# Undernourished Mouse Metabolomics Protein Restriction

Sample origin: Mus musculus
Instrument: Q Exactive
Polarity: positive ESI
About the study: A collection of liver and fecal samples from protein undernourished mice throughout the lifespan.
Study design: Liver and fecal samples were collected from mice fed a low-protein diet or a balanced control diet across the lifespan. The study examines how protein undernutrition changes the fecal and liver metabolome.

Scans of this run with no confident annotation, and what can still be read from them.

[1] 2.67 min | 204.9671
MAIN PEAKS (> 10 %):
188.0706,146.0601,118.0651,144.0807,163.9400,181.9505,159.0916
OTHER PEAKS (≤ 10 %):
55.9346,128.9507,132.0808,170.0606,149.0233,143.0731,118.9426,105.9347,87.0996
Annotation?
Likely inorganic or metal-containing ion. A better scan would help confirm this.

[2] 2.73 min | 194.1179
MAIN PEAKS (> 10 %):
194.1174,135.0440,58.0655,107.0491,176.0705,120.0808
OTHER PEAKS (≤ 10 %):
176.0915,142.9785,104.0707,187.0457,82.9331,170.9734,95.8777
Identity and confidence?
[M]+ of C11H16NO2; a weak lead is (4-carboxyphenyl)methyl-trimethylazanium, C[N+](C)(C)Cc1ccc(C(=O)O)cc1 or something close to it.
Structure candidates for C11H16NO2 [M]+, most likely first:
(4-carboxyphenyl)methyl-trimethylazanium, C[N+](C)(C)Cc1ccc(C(=O)O)cc1: 0.48
(3-carboxyphenyl)methyl-trimethylazanium, C[N+](C)(C)Cc1cccc(C(=O)O)c1: 0.06
other: 0.46
Annotated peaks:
58.0655: C3H8N+
104.0707: C4H10NO2+
107.0491: C7H7O+
120.0808: C8H10N+
135.0440: C8H7O2+
194.1174: C11H16NO2+ precursor

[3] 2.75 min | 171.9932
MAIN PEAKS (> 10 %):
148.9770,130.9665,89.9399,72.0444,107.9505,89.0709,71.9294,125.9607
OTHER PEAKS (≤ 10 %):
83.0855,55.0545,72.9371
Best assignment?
Likely inorganic or metal-containing ion.

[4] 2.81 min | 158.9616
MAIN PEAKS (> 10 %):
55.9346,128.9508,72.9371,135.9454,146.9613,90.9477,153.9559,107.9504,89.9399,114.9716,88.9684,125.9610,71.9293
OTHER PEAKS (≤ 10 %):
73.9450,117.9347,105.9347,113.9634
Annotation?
Likely inorganic or metal-containing ion.

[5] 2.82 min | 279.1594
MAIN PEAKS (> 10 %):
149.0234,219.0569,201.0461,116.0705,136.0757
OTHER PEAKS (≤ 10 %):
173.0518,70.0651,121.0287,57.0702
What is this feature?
Likely Dibutyl phthalate, CCCCOC(=O)c1ccccc1C(=O)OCCCC or a close isomer (C16H22O4, [M+H]+).
Structure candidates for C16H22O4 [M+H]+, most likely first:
Dibutyl phthalate, CCCCOC(=O)c1ccccc1C(=O)OCCCC: 0.77
Diisobutyl phthalate, CC(C)COC(=O)c1ccccc1C(=O)OCC(C)C: 0.06
other: 0.17
Annotated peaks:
57.0702: C4H9+
121.0287: C7H5O2+
149.0234: C8H5O3+

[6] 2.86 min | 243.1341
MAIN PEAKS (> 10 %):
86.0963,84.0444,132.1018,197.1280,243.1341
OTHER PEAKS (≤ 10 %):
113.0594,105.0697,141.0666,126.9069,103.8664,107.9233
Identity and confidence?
Likely formula C11H18N2O4 ([M+H]+, ion C11H19N2O4+). Likely class: Carboxylic acids and derivatives.
Structure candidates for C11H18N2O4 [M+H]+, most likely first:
Pyroglutamylleucine, CC(C)CC(NC(=O)C1CCC(=O)N1)C(=O)O: 0.26
other: 0.74
Annotated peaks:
84.0444: C4H6NO+
86.0963: C5H12N+
105.0697: C8H9+
113.0594: C6H9O2+
132.1018: C6H14NO2+
141.0666: C6H9N2O2+
197.1280: C10H17N2O2+
243.1341: C11H19N2O4+ precursor

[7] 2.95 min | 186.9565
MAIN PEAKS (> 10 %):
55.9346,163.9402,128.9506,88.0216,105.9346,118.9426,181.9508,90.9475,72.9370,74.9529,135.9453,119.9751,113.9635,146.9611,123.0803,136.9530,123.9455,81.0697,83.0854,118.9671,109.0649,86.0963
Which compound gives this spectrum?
Likely inorganic or metal-containing ion.

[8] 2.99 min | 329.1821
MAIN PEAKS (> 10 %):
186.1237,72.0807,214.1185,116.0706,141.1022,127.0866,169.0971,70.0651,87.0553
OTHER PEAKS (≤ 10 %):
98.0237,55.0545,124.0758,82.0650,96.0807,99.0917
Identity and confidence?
[M+H]+ of C14H24N4O5; a weak lead is Asn-Val-Pro, CC(C)C(NC(=O)C(N)CC(N)=O)C(=O)N1CCCC1C(=O)O or something close to it. Likely class: Carboxylic acids and derivatives.
Structure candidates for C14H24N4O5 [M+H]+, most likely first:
Asn-Val-Pro, CC(C)C(NC(=O)C(N)CC(N)=O)C(=O)N1CCCC1C(=O)O: 0.62
other: 0.38
Annotated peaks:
55.0545: C4H7+
70.0651: C4H8N+
72.0807: C4H10N+
82.0650: C5H8N+
87.0553: C3H7N2O+
96.0807: C6H10N+
98.0237: C4H4NO2+
99.0917: C5H11N2+
116.0706: C5H10NO2+
124.0758: C7H10NO+
127.0866: C6H11N2O+
141.1022: C7H13N2O+
169.0971: C8H13N2O2+
186.1237: C8H16N3O2+
214.1185: C9H16N3O3+

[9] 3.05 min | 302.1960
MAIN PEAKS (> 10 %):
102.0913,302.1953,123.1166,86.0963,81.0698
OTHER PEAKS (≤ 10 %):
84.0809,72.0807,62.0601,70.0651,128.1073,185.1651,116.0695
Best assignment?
Tentative composition C15H28NO5+. A better scan would help confirm this.
Structure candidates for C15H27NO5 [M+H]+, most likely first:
CC1(C)CC(OC(=O)CCC(=O)O)CC(C)(C)N1CCO: 0.12
CCON1C(C)(C)CC(OC(=O)CCC(=O)O)CC1(C)C: 0.04
other: 0.84
Annotated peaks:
62.0601: C2H8NO+
70.0651: C4H8N+
72.0807: C4H10N+
81.0698: C6H9+
84.0809: C5H10N+
86.0963: C5H12N+
102.0913: C5H12NO+
123.1166: C9H15+
128.1073: C7H14NO+
302.1953: C15H28NO5+ precursor

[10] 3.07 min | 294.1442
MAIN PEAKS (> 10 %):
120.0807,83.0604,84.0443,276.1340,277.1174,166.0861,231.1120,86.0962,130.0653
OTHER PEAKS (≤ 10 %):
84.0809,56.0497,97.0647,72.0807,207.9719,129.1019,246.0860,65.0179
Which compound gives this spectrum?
[M+H]+ of C14H19N3O4; a weak lead is Gln-Phe, NC(=O)CCC(N)C(=O)NC(Cc1ccccc1)C(=O)O or something close to it.
Structure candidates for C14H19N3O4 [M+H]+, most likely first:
Gln-Phe, NC(=O)CCC(N)C(=O)NC(Cc1ccccc1)C(=O)O: 0.69
other: 0.31
Annotated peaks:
56.0497: C3H6N+
72.0807: C4H10N+
83.0604: C4H7N2+
84.0443: C4H6NO+
84.0809: C5H10N+
86.0962: C5H12N+
97.0647: C6H9O+
120.0807: C8H10N+
129.1019: C6H13N2O+
130.0653: C9H8N+
166.0861: C9H12NO2+
231.1120: C13H15N2O2+
276.1340: C14H18N3O3+
277.1174: C14H17N2O4+

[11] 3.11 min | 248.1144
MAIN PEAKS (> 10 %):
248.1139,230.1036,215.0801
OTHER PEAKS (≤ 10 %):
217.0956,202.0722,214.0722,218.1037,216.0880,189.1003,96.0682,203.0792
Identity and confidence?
Likely formula C11H13N5O2 ([M+H]+, ion C11H14N5O2+).
Structure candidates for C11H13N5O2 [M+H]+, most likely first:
CC(CO)c1cn2c3nc[nH]c3c(=O)n(C)c2n1 (in silico): 0.17
other: 0.83
Annotated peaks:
202.0722: C9H8N5O+
214.0722: C10H8N5O+
216.0880: C10H10N5O+
218.1037: C10H12N5O+
230.1036: C11H12N5O+
248.1139: C11H14N5O2+ precursor

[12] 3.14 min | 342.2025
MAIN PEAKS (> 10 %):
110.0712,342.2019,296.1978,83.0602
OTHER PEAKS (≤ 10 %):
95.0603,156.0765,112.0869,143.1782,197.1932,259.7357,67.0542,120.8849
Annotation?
Likely formula C16H27N3O5 ([M+H]+, ion C16H28N3O5+). Likely class: Carboxylic acids and derivatives.
Structure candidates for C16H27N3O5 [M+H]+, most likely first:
O=C(CC(O)CCCCCCCO)NC(Cc1cnc[nH]1)C(=O)O (in silico): 0.16
other: 0.84
Annotated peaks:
67.0542: C5H7+
83.0602: C4H7N2+
95.0603: C5H7N2+
110.0712: C5H8N3+
112.0869: C5H10N3+
156.0765: C6H10N3O2+
197.1932: C13H25O+
296.1978: C15H26N3O3+
342.2019: C16H28N3O5+ precursor

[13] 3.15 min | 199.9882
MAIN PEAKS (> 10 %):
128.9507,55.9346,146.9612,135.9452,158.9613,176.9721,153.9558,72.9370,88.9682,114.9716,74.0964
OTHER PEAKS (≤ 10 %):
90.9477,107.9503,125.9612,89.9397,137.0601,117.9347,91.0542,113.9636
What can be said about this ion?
Likely inorganic or metal-containing ion.

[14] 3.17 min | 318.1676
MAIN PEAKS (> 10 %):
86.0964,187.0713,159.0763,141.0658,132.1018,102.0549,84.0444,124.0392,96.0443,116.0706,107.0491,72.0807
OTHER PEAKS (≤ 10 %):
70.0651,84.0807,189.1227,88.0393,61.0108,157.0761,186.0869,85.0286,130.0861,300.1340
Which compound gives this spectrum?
[M+H]+ of C13H23N3O6; a weak lead is Gly-Glu-Leu, CC(C)CC(NC(=O)C(CCC(=O)O)NC(=O)CN)C(=O)O or something close to it.
Structure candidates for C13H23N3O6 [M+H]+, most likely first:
Gly-Glu-Leu, CC(C)CC(NC(=O)C(CCC(=O)O)NC(=O)CN)C(=O)O: 0.33
Gly-Glu-Ile, CCC(C)C(NC(=O)C(CCC(=O)O)NC(=O)CN)C(=O)O: 0.09
other: 0.58
Annotated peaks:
70.0651: C4H8N+
72.0807: C4H10N+
84.0444: C4H6NO+
84.0807: C5H10N+
85.0286: C4H5O2+
86.0964: C5H12N+
88.0393: C3H6NO2+
96.0443: C5H6NO+
102.0549: C4H8NO2+
107.0491: C7H7O+
116.0706: C5H10NO2+
124.0392: C6H6NO2+
130.0861: C6H12NO2+
132.1018: C6H14NO2+
141.0658: C6H9N2O2+
157.0761: C10H9N2+
159.0763: C6H11N2O3+
186.0869: C7H12N3O3+
187.0713: C7H11N2O4+
189.1227: C8H17N2O3+

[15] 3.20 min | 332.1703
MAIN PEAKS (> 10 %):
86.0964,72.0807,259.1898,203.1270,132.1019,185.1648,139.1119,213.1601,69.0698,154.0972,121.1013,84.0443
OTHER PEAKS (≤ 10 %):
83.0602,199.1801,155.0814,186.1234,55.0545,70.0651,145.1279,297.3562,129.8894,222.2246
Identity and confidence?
Tentative composition C15H26NO7+.
Annotated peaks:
55.0545: C4H7+
69.0698: C5H9+
70.0651: C4H8N+
72.0807: C4H10N+
84.0443: C4H6NO+
86.0964: C5H12N+
121.1013: C9H13+
132.1019: C6H14NO2+
139.1119: C9H15O+
203.1270: C10H19O4+

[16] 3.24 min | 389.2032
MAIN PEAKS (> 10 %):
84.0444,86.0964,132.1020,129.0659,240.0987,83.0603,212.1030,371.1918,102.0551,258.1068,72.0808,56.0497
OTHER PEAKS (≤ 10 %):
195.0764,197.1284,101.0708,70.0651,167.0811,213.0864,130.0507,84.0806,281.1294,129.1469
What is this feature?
[M+H]+ of C16H28N4O7; a weak lead is Gln-Glu-Leu, CC(C)CC(NC(=O)C(CCC(=O)O)NC(=O)C(N)CCC(N)=O)C(=O)O or something close to it. Likely class: Carboxylic acids and derivatives.
Structure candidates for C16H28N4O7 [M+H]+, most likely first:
Gln-Glu-Leu, CC(C)CC(NC(=O)C(CCC(=O)O)NC(=O)C(N)CCC(N)=O)C(=O)O: 0.34
Gln-Glu-Ile, CCC(C)C(NC(=O)C(CCC(=O)O)NC(=O)C(N)CCC(N)=O)C(=O)O: 0.09
Glu-Gln-Leu, CC(C)CC(NC(=O)C(CCC(N)=O)NC(=O)C(N)CCC(=O)O)C(=O)O: 0.08
other: 0.49
Annotated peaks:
56.0497: C3H6N+
70.0651: C4H8N+
72.0808: C4H10N+
83.0603: C4H7N2+
84.0444: C4H6NO+
84.0806: C5H10N+
86.0964: C5H12N+
101.0708: C4H9N2O+
102.0551: C4H8NO2+
129.0659: C5H9N2O2+
130.0507: C5H8NO3+
132.1020: C6H14NO2+
167.0811: C8H11N2O2+
195.0764: C9H11N2O3+
197.1284: C10H17N2O2+
212.1030: C9H14N3O3+
240.0987: C10H14N3O4+
371.1918: C16H27N4O6+

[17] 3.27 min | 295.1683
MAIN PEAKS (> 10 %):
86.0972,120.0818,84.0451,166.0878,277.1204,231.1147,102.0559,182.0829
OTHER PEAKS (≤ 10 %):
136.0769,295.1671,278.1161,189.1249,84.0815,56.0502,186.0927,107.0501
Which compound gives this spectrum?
[M+H]+ of C15H22N2O4; a weak lead is H-Leu-Tyr-OH, CC(C)CC(N)C(=O)NC(Cc1ccc(O)cc1)C(=O)O or something close to it.
Structure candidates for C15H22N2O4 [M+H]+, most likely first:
H-Leu-Tyr-OH, CC(C)CC(N)C(=O)NC(Cc1ccc(O)cc1)C(=O)O: 0.54
Ile-Tyr, CCC(C)C(N)C(=O)NC(Cc1ccc(O)cc1)C(=O)O: 0.11
other: 0.35
Annotated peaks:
56.0502: C3H6N+
84.0451: C4H6NO+
84.0815: C5H10N+
86.0972: C5H12N+
102.0559: C4H8NO2+
107.0501: C7H7O+
120.0818: C8H10N+
136.0769: C8H10NO+
166.0878: C9H12NO2+
182.0829: C9H12NO3+
186.0927: C12H12NO+
189.1249: C8H17N2O3+
231.1147: C13H15N2O2+
295.1671: C15H23N2O4+ precursor

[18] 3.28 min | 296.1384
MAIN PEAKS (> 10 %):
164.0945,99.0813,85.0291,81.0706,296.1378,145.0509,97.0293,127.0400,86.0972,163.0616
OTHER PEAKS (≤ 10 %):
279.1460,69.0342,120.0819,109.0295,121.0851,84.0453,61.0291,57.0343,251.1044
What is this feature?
Mass differences fit C5H8O4 to 164.0945. By mass alone: 121.0851 C5H13O3+, 86.0972 C5H12N+. Candidate ion formulas, none certain: C11H22NO8+ (96% of fragment height). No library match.

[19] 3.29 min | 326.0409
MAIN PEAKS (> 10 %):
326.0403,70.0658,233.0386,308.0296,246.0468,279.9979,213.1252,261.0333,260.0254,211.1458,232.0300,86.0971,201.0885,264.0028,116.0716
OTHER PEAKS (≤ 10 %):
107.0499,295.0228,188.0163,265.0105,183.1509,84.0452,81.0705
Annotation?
Tentatively Urothion, CSc1c(C(O)CO)sc2nc3nc(N)[nH]c(=O)c3nc12 (C11H11N5O3S2, [M+H]+). A better scan would help confirm this.
Structure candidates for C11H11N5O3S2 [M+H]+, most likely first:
Urothion, CSc1c(C(O)CO)sc2nc3nc(N)[nH]c(=O)c3nc12: 0.69
other: 0.31
Annotated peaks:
70.0658: C4H8N+
81.0705: C6H9+
84.0452: C4H6NO+
107.0499: C7H7O+
232.0300: C9H6N5OS+
260.0254: C10H6N5O2S+
264.0028: C9H6N5OS2+
279.9979: C9H6N5O2S2+
308.0296: C11H10N5O2S2+
326.0403: C11H12N5O3S2+ precursor

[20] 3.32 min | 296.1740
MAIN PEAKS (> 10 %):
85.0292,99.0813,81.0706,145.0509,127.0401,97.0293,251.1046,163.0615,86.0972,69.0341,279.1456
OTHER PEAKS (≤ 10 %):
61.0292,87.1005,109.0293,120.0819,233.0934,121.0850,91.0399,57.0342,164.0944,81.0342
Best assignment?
Mass differences fit NH3 to 279.1456. Candidate ion formulas, none certain: C12H26NO7+ (97% of fragment height). Assuming C12H26NO7+: main product ions: 279.1456 C12H23O7+, 164.0944 C6H14NO4+, 163.0615 C6H11O5+, 145.0509 C6H9O4+, 127.0401 C6H7O3+, 121.0850 C5H13O3+, 109.0293 C6H5O2+, 99.0813 C6H11O+, 97.0293 C5H5O2+, 91.0399 C3H7O3+, 85.0292 C4H5O2+, 81.0706 C6H9+, 81.0342 C5H5O+, 69.0341 C4H5O+, 61.0292 C2H5O2+, 57.0342 C3H5O+. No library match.

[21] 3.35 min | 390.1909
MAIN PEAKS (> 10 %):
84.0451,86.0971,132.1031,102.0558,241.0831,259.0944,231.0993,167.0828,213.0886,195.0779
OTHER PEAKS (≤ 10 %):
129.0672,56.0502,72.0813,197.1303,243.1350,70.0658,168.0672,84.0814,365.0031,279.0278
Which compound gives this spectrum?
[M+H]+ of C16H27N3O8; a weak lead is Glu-Glu-Leu, CC(C)CC(NC(=O)C(CCC(=O)O)NC(=O)C(N)CCC(=O)O)C(=O)O or something close to it. Likely class: Polypeptides. A better scan would help confirm this.
Structure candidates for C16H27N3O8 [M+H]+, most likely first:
Glu-Glu-Leu, CC(C)CC(NC(=O)C(CCC(=O)O)NC(=O)C(N)CCC(=O)O)C(=O)O: 0.27
Glu-Glu-Ile, CCC(C)C(NC(=O)C(CCC(=O)O)NC(=O)C(N)CCC(=O)O)C(=O)O: 0.05
other: 0.68
Annotated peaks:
56.0502: C3H6N+
70.0658: C4H8N+
72.0813: C4H10N+
84.0451: C4H6NO+
84.0814: C5H10N+
86.0971: C5H12N+
102.0558: C4H8NO2+
129.0672: C5H9N2O2+
132.1031: C6H14NO2+
167.0828: C8H11N2O2+
168.0672: C8H10NO3+
195.0779: C9H11N2O3+
197.1303: C10H17N2O2+
213.0886: C9H13N2O4+
231.0993: C9H15N2O5+
241.0831: C10H13N2O5+
243.1350: C11H19N2O4+
259.0944: C10H15N2O6+

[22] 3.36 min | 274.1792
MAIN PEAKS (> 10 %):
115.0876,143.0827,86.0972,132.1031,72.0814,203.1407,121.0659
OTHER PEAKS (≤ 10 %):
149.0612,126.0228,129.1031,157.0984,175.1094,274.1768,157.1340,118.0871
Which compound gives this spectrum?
Likely formula C12H23N3O4 ([M+H]+, ion C12H24N3O4+). A better scan would help confirm this.
Annotated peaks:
72.0814: C4H10N+
86.0972: C5H12N+
115.0876: C5H11N2O+
118.0871: C5H12NO2+
121.0659: C8H9O+
129.1031: C6H13N2O+
132.1031: C6H14NO2+
143.0827: C6H11N2O2+
149.0612: C9H9O2+
157.0984: C7H13N2O2+
157.1340: C8H17N2O+
175.1094: C7H15N2O3+
203.1407: C9H19N2O3+
274.1768: C12H24N3O4+ precursor
